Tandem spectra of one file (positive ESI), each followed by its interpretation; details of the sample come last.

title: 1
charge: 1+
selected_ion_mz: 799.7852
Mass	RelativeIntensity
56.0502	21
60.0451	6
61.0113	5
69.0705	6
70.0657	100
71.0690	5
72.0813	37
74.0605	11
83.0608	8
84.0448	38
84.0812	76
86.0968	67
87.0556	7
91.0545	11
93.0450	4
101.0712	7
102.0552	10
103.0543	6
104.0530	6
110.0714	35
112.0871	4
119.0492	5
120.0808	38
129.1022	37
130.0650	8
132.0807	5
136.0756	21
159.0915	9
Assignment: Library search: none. No confident formula. Small ions: 159.0915 C10H11N2+, 136.0756 C8H10NO+, 130.0650 C9H8N+, 129.1022 C6H13N2O+, 120.0808 C8H10N+, 110.0714 C5H8N3+, 103.0543 C8H7+, 102.0552 C4H8NO2+, 101.0712 C4H9N2O+, 91.0545 C7H7+, 87.0556 C3H7N2O+, 86.0968 C5H12N+, 84.0812 C5H10N+, 84.0448 C4H6NO+, 83.0608 C4H7N2+, 74.0605 C3H8NO+, 72.0813 C4H10N+, 70.0657 C4H8N+, 69.0705 C5H9+, 60.0451 C2H6NO+, 56.0502 C3H6N+. tR 155 s.

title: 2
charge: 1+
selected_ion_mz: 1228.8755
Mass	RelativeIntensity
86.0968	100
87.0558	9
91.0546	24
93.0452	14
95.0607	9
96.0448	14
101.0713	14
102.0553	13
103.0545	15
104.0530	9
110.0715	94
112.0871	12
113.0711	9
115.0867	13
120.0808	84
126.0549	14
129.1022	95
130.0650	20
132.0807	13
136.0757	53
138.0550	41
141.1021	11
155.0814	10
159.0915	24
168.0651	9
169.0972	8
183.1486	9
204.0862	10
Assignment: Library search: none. No confident formula. Small ions: 169.0972 C8H13N2O2+, 159.0915 C10H11N2+, 155.0814 C7H11N2O2+, 138.0550 C7H8NO2+, 136.0757 C8H10NO+, 132.0807 C9H10N+, 130.0650 C9H8N+, 129.1022 C6H13N2O+, 126.0549 C6H8NO2+, 120.0808 C8H10N+, 115.0867 C5H11N2O+, 113.0711 C5H9N2O+, 112.0871 C5H10N3+, 110.0715 C5H8N3+, 103.0545 C8H7+, 102.0553 C4H8NO2+, 101.0713 C4H9N2O+, 96.0448 C5H6NO+, 95.0607 C5H7N2+, 93.0452 C5H5N2+, 91.0546 C7H7+, 87.0558 C3H7N2O+, 86.0968 C5H12N+. tR 155 s.

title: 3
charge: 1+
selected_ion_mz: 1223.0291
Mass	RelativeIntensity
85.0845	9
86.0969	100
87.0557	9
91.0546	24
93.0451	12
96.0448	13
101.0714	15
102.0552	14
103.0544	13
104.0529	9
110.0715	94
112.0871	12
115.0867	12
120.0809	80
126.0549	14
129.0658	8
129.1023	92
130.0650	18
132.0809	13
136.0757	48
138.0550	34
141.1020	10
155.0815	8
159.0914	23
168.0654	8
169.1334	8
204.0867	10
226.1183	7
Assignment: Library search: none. No confident formula. Small ions: 155.0815 C7H11N2O2+, 138.0550 C7H8NO2+, 136.0757 C8H10NO+, 132.0809 C9H10N+, 130.0650 C9H8N+, 129.1023 C6H13N2O+, 129.0658 C5H9N2O2+, 126.0549 C6H8NO2+, 120.0809 C8H10N+, 115.0867 C5H11N2O+, 112.0871 C5H10N3+, 110.0715 C5H8N3+, 103.0544 C8H7+, 102.0552 C4H8NO2+, 101.0714 C4H9N2O+, 96.0448 C5H6NO+, 93.0451 C5H5N2+, 91.0546 C7H7+, 87.0557 C3H7N2O+, 86.0969 C5H12N+. tR 156 s.

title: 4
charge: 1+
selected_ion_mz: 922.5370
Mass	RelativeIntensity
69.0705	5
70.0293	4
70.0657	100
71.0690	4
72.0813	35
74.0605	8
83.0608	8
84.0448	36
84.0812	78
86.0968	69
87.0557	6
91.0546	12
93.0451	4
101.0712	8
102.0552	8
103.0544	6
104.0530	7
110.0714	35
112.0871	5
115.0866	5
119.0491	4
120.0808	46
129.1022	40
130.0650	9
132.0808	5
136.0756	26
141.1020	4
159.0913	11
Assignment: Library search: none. No confident formula. Small ions: 136.0756 C8H10NO+, 132.0808 C9H10N+, 130.0650 C9H8N+, 129.1022 C6H13N2O+, 120.0808 C8H10N+, 115.0866 C5H11N2O+, 110.0714 C5H8N3+, 103.0544 C8H7+, 102.0552 C4H8NO2+, 101.0712 C4H9N2O+, 91.0546 C7H7+, 87.0557 C3H7N2O+, 86.0968 C5H12N+, 84.0812 C5H10N+, 84.0448 C4H6NO+, 83.0608 C4H7N2+, 74.0605 C3H8NO+, 72.0813 C4H10N+, 70.0657 C4H8N+, 69.0705 C5H9+. tR 156 s.

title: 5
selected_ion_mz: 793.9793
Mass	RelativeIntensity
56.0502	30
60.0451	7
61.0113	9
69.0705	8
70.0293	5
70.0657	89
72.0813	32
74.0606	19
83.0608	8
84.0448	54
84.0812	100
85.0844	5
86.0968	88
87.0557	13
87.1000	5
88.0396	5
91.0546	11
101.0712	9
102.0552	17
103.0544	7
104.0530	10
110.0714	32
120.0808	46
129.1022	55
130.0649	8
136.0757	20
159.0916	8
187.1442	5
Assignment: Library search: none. No confident formula. Small ions: 159.0916 C10H11N2+, 136.0757 C8H10NO+, 130.0649 C9H8N+, 129.1022 C6H13N2O+, 120.0808 C8H10N+, 110.0714 C5H8N3+, 103.0544 C8H7+, 102.0552 C4H8NO2+, 101.0712 C4H9N2O+, 91.0546 C7H7+, 88.0396 C3H6NO2+, 87.0557 C3H7N2O+, 86.0968 C5H12N+, 84.0812 C5H10N+, 84.0448 C4H6NO+, 83.0608 C4H7N2+, 74.0606 C3H8NO+, 72.0813 C4H10N+, 70.0657 C4H8N+, 70.0293 C3H4NO+, 69.0705 C5H9+, 60.0451 C2H6NO+, 56.0502 C3H6N+. tR 156 s.

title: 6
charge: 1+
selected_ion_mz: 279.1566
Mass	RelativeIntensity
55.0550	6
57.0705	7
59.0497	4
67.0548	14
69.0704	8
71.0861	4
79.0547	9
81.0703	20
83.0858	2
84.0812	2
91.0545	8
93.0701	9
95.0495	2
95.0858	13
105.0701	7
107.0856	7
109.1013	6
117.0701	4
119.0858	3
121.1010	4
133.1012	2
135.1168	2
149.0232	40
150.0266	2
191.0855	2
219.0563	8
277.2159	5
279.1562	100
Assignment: Best ion formula, uncertain: C14H24NaO4+. Confidence 0.72. tR 157 s.
Peaks: 279.1562 precursor; 135.1168 C10H15+; 133.1012 C10H13+; 121.1010 C9H13+; 119.0858 C9H11+; 117.0701 C9H9+; 109.1013 C8H13+; 107.0856 C8H11+; 105.0701 C8H9+; 95.0858 C7H11+; 95.0495 C6H7O+; 93.0701 C7H9+; 91.0545 C7H7+; 83.0858 C6H11+; 81.0703 C6H9+; 79.0547 C6H7+; 71.0861 C5H11+; 69.0704 C5H9+; 67.0548 C5H7+; 59.0497 C3H7O+; 57.0705 C4H9+; 55.0550 C4H7+

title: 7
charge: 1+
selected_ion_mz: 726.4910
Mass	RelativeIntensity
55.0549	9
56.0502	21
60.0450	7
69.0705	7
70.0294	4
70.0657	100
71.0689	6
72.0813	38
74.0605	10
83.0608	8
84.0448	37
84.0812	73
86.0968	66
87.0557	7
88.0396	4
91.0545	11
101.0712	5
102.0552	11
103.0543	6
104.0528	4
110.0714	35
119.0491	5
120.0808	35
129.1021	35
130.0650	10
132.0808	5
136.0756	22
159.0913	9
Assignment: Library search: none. No confident formula. Small ions: 136.0756 C8H10NO+, 132.0808 C9H10N+, 130.0650 C9H8N+, 129.1021 C6H13N2O+, 120.0808 C8H10N+, 110.0714 C5H8N3+, 103.0543 C8H7+, 102.0552 C4H8NO2+, 101.0712 C4H9N2O+, 91.0545 C7H7+, 87.0557 C3H7N2O+, 86.0968 C5H12N+, 84.0812 C5H10N+, 84.0448 C4H6NO+, 83.0608 C4H7N2+, 74.0605 C3H8NO+, 72.0813 C4H10N+, 70.0657 C4H8N+, 69.0705 C5H9+, 60.0450 C2H6NO+, 56.0502 C3H6N+, 55.0549 C4H7+. tR 157 s.

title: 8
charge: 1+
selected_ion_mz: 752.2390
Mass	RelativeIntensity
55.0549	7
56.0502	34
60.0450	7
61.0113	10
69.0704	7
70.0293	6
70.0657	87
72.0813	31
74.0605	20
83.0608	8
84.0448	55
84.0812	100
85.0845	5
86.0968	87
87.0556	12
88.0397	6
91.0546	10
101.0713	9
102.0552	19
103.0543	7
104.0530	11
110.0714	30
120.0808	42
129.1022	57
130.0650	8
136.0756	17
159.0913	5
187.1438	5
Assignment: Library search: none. No confident formula. Small ions: 136.0756 C8H10NO+, 130.0650 C9H8N+, 129.1022 C6H13N2O+, 120.0808 C8H10N+, 110.0714 C5H8N3+, 103.0543 C8H7+, 102.0552 C4H8NO2+, 101.0713 C4H9N2O+, 91.0546 C7H7+, 88.0397 C3H6NO2+, 87.0556 C3H7N2O+, 86.0968 C5H12N+, 84.0812 C5H10N+, 84.0448 C4H6NO+, 83.0608 C4H7N2+, 74.0605 C3H8NO+, 72.0813 C4H10N+, 70.0657 C4H8N+, 70.0293 C3H4NO+, 69.0704 C5H9+, 60.0450 C2H6NO+, 56.0502 C3H6N+, 55.0549 C4H7+. tR 157 s.

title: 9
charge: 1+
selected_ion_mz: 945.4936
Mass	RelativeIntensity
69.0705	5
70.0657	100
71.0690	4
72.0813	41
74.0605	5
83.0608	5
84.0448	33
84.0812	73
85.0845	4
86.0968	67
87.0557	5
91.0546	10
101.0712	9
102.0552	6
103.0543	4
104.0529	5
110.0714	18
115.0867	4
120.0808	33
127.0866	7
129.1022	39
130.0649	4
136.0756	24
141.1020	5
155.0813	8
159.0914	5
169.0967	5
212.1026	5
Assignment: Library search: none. No confident formula. Small ions: 159.0914 C10H11N2+, 136.0756 C8H10NO+, 129.1022 C6H13N2O+, 127.0866 C6H11N2O+, 120.0808 C8H10N+, 110.0714 C5H8N3+, 102.0552 C4H8NO2+, 101.0712 C4H9N2O+, 91.0546 C7H7+, 87.0557 C3H7N2O+, 86.0968 C5H12N+, 84.0812 C5H10N+, 84.0448 C4H6NO+, 74.0605 C3H8NO+, 72.0813 C4H10N+, 70.0657 C4H8N+, 69.0705 C5H9+. tR 158 s.

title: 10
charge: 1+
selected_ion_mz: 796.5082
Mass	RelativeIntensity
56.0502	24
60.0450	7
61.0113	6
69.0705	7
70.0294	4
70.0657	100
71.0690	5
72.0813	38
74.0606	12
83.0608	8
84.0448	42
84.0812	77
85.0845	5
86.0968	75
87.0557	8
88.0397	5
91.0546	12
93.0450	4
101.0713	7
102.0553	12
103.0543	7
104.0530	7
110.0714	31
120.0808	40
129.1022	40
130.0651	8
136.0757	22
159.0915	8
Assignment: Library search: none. No confident formula. Small ions: 159.0915 C10H11N2+, 136.0757 C8H10NO+, 130.0651 C9H8N+, 129.1022 C6H13N2O+, 120.0808 C8H10N+, 110.0714 C5H8N3+, 103.0543 C8H7+, 102.0553 C4H8NO2+, 101.0713 C4H9N2O+, 91.0546 C7H7+, 88.0397 C3H6NO2+, 87.0557 C3H7N2O+, 86.0968 C5H12N+, 84.0812 C5H10N+, 84.0448 C4H6NO+, 83.0608 C4H7N2+, 74.0606 C3H8NO+, 72.0813 C4H10N+, 70.0657 C4H8N+, 69.0705 C5H9+, 60.0450 C2H6NO+, 56.0502 C3H6N+. tR 159 s.

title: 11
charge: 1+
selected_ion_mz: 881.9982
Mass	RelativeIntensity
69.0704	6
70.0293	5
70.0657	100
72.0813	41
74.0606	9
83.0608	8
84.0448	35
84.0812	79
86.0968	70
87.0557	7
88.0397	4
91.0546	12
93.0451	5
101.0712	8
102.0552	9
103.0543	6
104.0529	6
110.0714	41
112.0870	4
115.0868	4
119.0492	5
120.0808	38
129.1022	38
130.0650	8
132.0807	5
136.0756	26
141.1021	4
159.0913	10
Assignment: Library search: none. No confident formula. Small ions: 136.0756 C8H10NO+, 130.0650 C9H8N+, 129.1022 C6H13N2O+, 120.0808 C8H10N+, 110.0714 C5H8N3+, 103.0543 C8H7+, 102.0552 C4H8NO2+, 101.0712 C4H9N2O+, 91.0546 C7H7+, 87.0557 C3H7N2O+, 86.0968 C5H12N+, 84.0812 C5H10N+, 84.0448 C4H6NO+, 83.0608 C4H7N2+, 74.0606 C3H8NO+, 72.0813 C4H10N+, 70.0657 C4H8N+, 69.0704 C5H9+. tR 159 s.

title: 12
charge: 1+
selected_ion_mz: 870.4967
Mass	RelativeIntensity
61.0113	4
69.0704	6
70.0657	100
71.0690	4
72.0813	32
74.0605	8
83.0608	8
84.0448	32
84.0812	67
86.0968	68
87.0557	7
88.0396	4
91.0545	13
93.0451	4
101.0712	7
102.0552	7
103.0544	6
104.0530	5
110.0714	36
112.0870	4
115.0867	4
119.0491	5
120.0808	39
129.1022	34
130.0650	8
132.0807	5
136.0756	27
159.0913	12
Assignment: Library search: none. No confident formula. Small ions: 136.0756 C8H10NO+, 132.0807 C9H10N+, 130.0650 C9H8N+, 129.1022 C6H13N2O+, 120.0808 C8H10N+, 110.0714 C5H8N3+, 103.0544 C8H7+, 102.0552 C4H8NO2+, 101.0712 C4H9N2O+, 91.0545 C7H7+, 87.0557 C3H7N2O+, 86.0968 C5H12N+, 84.0812 C5H10N+, 84.0448 C4H6NO+, 83.0608 C4H7N2+, 74.0605 C3H8NO+, 72.0813 C4H10N+, 70.0657 C4H8N+, 69.0704 C5H9+. tR 159 s.

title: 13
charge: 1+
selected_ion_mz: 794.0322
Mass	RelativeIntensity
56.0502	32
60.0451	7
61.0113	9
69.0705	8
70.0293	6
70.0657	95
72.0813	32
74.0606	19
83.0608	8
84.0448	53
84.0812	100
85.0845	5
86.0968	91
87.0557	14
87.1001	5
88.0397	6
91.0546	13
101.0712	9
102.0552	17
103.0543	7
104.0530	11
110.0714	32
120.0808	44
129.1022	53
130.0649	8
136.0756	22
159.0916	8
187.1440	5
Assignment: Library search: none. No confident formula. Small ions: 159.0916 C10H11N2+, 136.0756 C8H10NO+, 130.0649 C9H8N+, 129.1022 C6H13N2O+, 120.0808 C8H10N+, 110.0714 C5H8N3+, 103.0543 C8H7+, 102.0552 C4H8NO2+, 101.0712 C4H9N2O+, 91.0546 C7H7+, 88.0397 C3H6NO2+, 87.0557 C3H7N2O+, 86.0968 C5H12N+, 84.0812 C5H10N+, 84.0448 C4H6NO+, 83.0608 C4H7N2+, 74.0606 C3H8NO+, 72.0813 C4H10N+, 70.0657 C4H8N+, 70.0293 C3H4NO+, 69.0705 C5H9+, 60.0451 C2H6NO+, 56.0502 C3H6N+. tR 159 s.

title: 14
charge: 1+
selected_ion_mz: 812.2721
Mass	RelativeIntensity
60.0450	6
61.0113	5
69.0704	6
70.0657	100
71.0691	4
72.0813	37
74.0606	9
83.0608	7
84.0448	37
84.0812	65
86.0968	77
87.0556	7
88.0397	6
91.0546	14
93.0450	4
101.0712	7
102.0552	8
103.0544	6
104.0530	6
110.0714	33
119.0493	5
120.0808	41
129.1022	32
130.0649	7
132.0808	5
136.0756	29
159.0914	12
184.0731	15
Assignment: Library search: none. No confident formula. Small ions: 136.0756 C8H10NO+, 132.0808 C9H10N+, 130.0649 C9H8N+, 129.1022 C6H13N2O+, 120.0808 C8H10N+, 110.0714 C5H8N3+, 103.0544 C8H7+, 102.0552 C4H8NO2+, 101.0712 C4H9N2O+, 91.0546 C7H7+, 88.0397 C3H6NO2+, 87.0556 C3H7N2O+, 86.0968 C5H12N+, 84.0812 C5H10N+, 84.0448 C4H6NO+, 83.0608 C4H7N2+, 74.0606 C3H8NO+, 72.0813 C4H10N+, 70.0657 C4H8N+, 69.0704 C5H9+, 60.0450 C2H6NO+. tR 160 s.

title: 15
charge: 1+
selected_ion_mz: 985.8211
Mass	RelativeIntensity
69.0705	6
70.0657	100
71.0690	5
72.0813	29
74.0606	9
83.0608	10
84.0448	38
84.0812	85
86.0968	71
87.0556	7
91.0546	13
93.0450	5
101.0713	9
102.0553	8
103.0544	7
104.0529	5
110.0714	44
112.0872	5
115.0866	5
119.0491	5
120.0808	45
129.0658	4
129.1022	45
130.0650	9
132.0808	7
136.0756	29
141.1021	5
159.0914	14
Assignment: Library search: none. No confident formula. Small ions: 136.0756 C8H10NO+, 132.0808 C9H10N+, 130.0650 C9H8N+, 129.1022 C6H13N2O+, 120.0808 C8H10N+, 115.0866 C5H11N2O+, 110.0714 C5H8N3+, 103.0544 C8H7+, 102.0553 C4H8NO2+, 101.0713 C4H9N2O+, 93.0450 C5H5N2+, 91.0546 C7H7+, 87.0556 C3H7N2O+, 86.0968 C5H12N+, 84.0812 C5H10N+, 84.0448 C4H6NO+, 83.0608 C4H7N2+, 74.0606 C3H8NO+, 72.0813 C4H10N+, 70.0657 C4H8N+, 69.0705 C5H9+. tR 160 s.

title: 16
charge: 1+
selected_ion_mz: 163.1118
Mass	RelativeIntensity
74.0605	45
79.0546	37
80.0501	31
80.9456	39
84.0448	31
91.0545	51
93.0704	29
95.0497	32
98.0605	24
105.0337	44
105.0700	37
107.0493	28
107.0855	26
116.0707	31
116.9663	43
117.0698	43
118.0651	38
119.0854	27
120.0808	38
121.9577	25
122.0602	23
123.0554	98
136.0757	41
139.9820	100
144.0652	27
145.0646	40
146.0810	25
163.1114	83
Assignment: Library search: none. No confident formula. Precursor loses C2H6O to 117.0698, C4H8 to 107.0493, C5H8 to 95.0497. Small ions: 120.0808 C8H10N+, 119.0854 C9H11+, 118.0651 C8H8N+, 117.0698 C9H9+, 107.0855 C8H11+, 107.0493 C7H7O+, 105.0700 C8H9+, 95.0497 C6H7O+, 93.0704 C7H9+, 91.0545 C7H7+, 79.0546 C6H7+. tR 161 s.

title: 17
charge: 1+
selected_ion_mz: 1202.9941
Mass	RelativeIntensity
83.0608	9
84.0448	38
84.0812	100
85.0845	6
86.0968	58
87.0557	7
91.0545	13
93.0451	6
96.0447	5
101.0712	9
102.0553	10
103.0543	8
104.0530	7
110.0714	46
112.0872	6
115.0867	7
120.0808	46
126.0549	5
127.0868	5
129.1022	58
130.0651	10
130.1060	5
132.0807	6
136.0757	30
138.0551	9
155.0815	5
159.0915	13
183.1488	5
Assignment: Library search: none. No confident formula. Small ions: 159.0915 C10H11N2+, 155.0815 C7H11N2O2+, 138.0551 C7H8NO2+, 136.0757 C8H10NO+, 132.0807 C9H10N+, 130.0651 C9H8N+, 129.1022 C6H13N2O+, 127.0868 C6H11N2O+, 120.0808 C8H10N+, 115.0867 C5H11N2O+, 112.0872 C5H10N3+, 110.0714 C5H8N3+, 103.0543 C8H7+, 102.0553 C4H8NO2+, 101.0712 C4H9N2O+, 93.0451 C5H5N2+, 91.0545 C7H7+, 87.0557 C3H7N2O+, 86.0968 C5H12N+, 84.0812 C5H10N+, 84.0448 C4H6NO+, 83.0608 C4H7N2+. tR 162 s.

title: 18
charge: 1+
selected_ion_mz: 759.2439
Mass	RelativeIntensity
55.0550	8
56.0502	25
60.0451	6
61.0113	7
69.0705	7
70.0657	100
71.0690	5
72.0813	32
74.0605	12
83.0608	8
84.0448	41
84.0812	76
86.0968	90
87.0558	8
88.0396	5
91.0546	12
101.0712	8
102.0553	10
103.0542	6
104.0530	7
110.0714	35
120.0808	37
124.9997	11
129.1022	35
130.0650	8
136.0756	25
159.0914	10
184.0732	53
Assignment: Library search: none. No confident formula. Small ions: 136.0756 C8H10NO+, 130.0650 C9H8N+, 129.1022 C6H13N2O+, 120.0808 C8H10N+, 110.0714 C5H8N3+, 103.0542 C8H7+, 102.0553 C4H8NO2+, 101.0712 C4H9N2O+, 91.0546 C7H7+, 88.0396 C3H6NO2+, 87.0558 C3H7N2O+, 86.0968 C5H12N+, 84.0812 C5H10N+, 84.0448 C4H6NO+, 83.0608 C4H7N2+, 74.0605 C3H8NO+, 72.0813 C4H10N+, 70.0657 C4H8N+, 69.0705 C5H9+, 60.0451 C2H6NO+, 56.0502 C3H6N+. tR 163 s.

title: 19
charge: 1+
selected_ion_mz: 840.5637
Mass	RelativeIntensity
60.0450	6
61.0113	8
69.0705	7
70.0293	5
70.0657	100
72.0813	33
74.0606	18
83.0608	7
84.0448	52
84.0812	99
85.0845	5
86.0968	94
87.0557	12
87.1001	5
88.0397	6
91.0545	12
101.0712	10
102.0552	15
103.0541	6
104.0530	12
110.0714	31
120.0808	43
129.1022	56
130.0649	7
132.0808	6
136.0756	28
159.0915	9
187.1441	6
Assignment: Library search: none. No confident formula. Small ions: 159.0915 C10H11N2+, 136.0756 C8H10NO+, 132.0808 C9H10N+, 130.0649 C9H8N+, 129.1022 C6H13N2O+, 120.0808 C8H10N+, 110.0714 C5H8N3+, 103.0541 C8H7+, 102.0552 C4H8NO2+, 101.0712 C4H9N2O+, 91.0545 C7H7+, 88.0397 C3H6NO2+, 87.0557 C3H7N2O+, 86.0968 C5H12N+, 84.0812 C5H10N+, 84.0448 C4H6NO+, 83.0608 C4H7N2+, 74.0606 C3H8NO+, 72.0813 C4H10N+, 70.0657 C4H8N+, 70.0293 C3H4NO+, 69.0705 C5H9+, 60.0450 C2H6NO+. tR 163 s.

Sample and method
Instrument: Q Exactive Plus
Method: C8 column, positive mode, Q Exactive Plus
Run type: pooled QC
Title: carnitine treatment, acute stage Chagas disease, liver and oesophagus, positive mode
